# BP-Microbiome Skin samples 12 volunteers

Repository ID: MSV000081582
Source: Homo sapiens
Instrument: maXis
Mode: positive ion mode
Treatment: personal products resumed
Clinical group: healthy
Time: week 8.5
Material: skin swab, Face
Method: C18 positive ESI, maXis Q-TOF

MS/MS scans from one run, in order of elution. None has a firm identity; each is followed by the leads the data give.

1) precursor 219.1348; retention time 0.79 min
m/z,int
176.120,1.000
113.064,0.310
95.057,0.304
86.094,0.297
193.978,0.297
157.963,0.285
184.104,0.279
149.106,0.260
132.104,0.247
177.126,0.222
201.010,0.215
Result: The ion is C9H19N2O4+. This scan alone may not settle the call. Much of the strong signal is not assigned to this ion.

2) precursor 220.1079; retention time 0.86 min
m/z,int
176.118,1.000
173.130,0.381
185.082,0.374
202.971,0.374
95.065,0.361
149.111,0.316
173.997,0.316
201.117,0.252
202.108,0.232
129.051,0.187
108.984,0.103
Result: Ion formula probably C11H14N3O2+. This spectrum alone may not be enough to confirm it. Much of the strong signal is not assigned to this ion.

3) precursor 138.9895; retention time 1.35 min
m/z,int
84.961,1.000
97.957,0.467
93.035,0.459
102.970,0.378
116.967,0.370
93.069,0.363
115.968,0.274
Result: Reads as inorganic or metal-containing ion. This scan alone may not settle the call. Estimated probability 0.64.

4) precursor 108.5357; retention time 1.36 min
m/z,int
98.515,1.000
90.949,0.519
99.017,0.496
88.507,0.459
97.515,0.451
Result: Reads as inorganic or metal-containing ion. This scan alone may not settle the call. Estimated probability 0.75.

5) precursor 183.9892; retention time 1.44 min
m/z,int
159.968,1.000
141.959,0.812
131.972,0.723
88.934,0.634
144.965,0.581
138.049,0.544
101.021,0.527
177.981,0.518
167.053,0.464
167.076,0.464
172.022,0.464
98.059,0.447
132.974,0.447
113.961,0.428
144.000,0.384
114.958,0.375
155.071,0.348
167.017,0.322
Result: Reads as inorganic or metal-containing ion. This scan alone may not settle the call. Estimated probability 0.76.

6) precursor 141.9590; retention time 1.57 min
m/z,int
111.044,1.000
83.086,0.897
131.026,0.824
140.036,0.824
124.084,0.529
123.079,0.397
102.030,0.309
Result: Ion formula probably C4NO3S+. This ion alone may not settle the call. Much of the strong signal is not assigned to this ion.

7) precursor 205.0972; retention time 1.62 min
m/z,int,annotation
188.071,1.000,C11H10NO2+
205.096,0.429,C11H13N2O2+ (precursor)
189.076,0.317,
146.059,0.276,C9H8NO+
159.091,0.167,C10H11N2+ tryptophan immonium
118.065,0.149,C8H8N+ (*c1c[nH]c2ccccc12)
170.059,0.122,C11H8NO+
144.079,0.104,C10H10N+
169.089,0.100,
103.945,0.077,
195.032,0.074,
186.189,0.072,
145.008,0.068,
132.080,0.067,C9H10N+ (*Cc1c[nH]c2ccccc12)
190.072,0.063,
78.925,0.062,
139.947,0.057,
103.983,0.055,
Result: [M+H]+ of C11H12N2O2, probably Tryptophan, NC(Cc1c[nH]c2ccccc12)C(=O)O. Estimated probability 0.81.
Candidates for C11H12N2O2 [M+H]+, with the chance of each: Tryptophan, NC(Cc1c[nH]c2ccccc12)C(=O)O: 81%; other: 19%

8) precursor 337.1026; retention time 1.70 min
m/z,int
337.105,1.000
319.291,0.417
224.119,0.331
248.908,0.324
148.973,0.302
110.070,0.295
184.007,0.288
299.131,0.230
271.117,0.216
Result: Ion formula probably C18H18NaO5+. This ion alone may not settle the call.

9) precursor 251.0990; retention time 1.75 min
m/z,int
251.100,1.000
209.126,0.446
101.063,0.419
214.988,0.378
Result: Ion formula probably C10H16N2NaO4+. This ion alone may not settle the call.

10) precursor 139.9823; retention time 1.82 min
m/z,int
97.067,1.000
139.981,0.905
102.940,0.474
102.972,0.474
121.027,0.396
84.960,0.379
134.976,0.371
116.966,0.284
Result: Reads as inorganic or metal-containing ion. This scan alone may not settle the call. Estimated probability 0.76.

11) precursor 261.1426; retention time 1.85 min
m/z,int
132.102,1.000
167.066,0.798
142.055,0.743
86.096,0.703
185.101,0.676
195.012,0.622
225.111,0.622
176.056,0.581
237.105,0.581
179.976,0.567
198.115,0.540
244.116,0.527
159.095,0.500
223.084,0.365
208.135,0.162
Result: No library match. Formula: undetermined. Precursor loses NH3 to 244.116. By mass alone: 86.096 C5H12N+. Commonly read as 86.096 (leucine or isoleucine immonium), though other structures fit.

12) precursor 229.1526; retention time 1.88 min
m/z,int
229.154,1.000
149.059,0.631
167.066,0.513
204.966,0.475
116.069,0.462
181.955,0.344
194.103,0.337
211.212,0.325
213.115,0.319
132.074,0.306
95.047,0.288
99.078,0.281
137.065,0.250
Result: Ion formula probably C11H21N2O3+. This scan alone may not settle the call. Much of the strong signal is not assigned to this ion.

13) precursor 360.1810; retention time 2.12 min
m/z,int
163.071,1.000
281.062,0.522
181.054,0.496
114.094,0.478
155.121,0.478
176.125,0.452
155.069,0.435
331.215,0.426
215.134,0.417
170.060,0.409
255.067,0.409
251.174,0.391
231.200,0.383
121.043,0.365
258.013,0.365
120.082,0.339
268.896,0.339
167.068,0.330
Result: Ion formula probably C20H26NO5+. This ion alone may not settle the call. Much of the strong signal is not assigned to this ion.

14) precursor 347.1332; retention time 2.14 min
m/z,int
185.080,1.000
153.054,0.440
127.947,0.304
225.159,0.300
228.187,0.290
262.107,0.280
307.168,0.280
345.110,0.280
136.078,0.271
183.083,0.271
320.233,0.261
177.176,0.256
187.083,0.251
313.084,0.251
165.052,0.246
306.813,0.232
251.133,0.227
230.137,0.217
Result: Ion formula probably C15H23O9+. Much of the strong signal is not assigned to this ion.

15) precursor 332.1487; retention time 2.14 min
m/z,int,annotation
149.061,1.000,C9H9O2+
167.069,0.636,C9H11O3+
158.121,0.311,
159.079,0.311,C11H11O+
316.131,0.289,
133.123,0.276,
240.102,0.262,C15H14NO2+
268.127,0.262,
310.038,0.262,
188.126,0.249,
150.067,0.244,
259.096,0.244,C15H15O4+
208.012,0.231,
129.103,0.227,
105.032,0.218,
271.088,0.213,
113.071,0.209,
284.130,0.209,C17H18NO3+
Result: Ion C18H22NO5+, likely [M+H]+ of C18H21NO5; structure open. This scan alone may not settle the call. Estimated probability 0.72.
